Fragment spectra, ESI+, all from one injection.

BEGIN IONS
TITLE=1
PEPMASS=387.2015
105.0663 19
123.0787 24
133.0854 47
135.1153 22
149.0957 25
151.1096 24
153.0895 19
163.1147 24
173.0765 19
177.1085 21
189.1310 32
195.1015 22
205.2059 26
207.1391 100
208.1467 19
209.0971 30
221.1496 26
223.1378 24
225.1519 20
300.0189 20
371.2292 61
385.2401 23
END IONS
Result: Ion C19H31O8+, likely [M+H]+ of C19H30O8; structure open. Much of the strong signal is not assigned to this ion. RT 2.5 min.

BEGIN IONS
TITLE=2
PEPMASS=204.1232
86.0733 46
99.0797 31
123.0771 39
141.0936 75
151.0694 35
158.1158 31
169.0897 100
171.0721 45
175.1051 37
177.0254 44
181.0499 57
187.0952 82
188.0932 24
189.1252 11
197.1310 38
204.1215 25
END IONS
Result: Composition C9H18NO4+; not identified further. RT 2.5 min.

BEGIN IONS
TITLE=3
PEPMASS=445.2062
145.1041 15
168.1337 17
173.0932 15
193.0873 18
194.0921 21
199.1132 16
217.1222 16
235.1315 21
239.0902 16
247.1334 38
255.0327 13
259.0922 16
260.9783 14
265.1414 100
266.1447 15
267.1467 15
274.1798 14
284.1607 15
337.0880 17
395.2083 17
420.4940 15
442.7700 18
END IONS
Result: Best ion formula, uncertain: C21H33O10+. RT 2.6 min.

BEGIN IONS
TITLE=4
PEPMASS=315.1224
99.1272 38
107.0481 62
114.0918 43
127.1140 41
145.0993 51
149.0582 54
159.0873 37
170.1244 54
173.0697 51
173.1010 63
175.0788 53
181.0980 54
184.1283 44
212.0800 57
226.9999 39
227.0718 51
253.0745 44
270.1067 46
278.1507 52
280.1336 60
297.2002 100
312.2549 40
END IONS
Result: Best ion formula, uncertain: C18H19O5+. A better scan would help confirm this. Much of the strong signal is not assigned to this ion. RT 2.5 min.

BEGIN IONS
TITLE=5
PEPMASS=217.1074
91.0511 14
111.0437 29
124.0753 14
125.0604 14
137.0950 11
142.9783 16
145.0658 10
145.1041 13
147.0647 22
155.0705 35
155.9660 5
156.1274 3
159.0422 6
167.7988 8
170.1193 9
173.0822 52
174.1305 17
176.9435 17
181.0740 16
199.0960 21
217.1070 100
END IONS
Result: Composition C10H17O5+; not identified further. A better scan would help confirm this. RT 2.4 min.

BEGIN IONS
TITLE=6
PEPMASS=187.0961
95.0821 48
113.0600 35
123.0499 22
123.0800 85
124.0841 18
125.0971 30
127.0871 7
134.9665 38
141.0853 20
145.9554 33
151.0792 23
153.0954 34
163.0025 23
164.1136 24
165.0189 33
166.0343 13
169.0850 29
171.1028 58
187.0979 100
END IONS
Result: Best ion formula, uncertain: C9H15O4+. RT 2.5 min.

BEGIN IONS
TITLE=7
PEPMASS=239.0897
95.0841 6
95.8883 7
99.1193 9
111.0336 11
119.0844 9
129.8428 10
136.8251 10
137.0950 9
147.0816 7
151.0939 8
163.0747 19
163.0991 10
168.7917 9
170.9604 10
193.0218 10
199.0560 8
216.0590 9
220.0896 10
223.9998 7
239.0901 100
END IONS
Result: Composition C10H16NaO5+; not identified further. Another ion of the same compound would help confirm this. RT 2.4 min.

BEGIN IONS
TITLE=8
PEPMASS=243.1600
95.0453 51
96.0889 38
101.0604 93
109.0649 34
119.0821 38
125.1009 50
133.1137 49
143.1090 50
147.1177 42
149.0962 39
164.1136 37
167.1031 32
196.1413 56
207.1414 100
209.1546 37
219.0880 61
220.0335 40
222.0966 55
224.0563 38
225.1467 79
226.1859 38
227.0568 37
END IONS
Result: Best ion formula, uncertain: C13H23O4+. Another ion of the same compound would help confirm this. Much of the strong signal is not assigned to this ion. RT 2.6 min.

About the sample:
Species: Homo sapiens
Instrument: maXis
Clinical group: healthy
Method: C18 reverse phase, ESI positive, maXis
Extract: ethanol-water (1:1)
Material: skin swab
Study: Metabolites of psoriasis vs healthy skin Pilot study
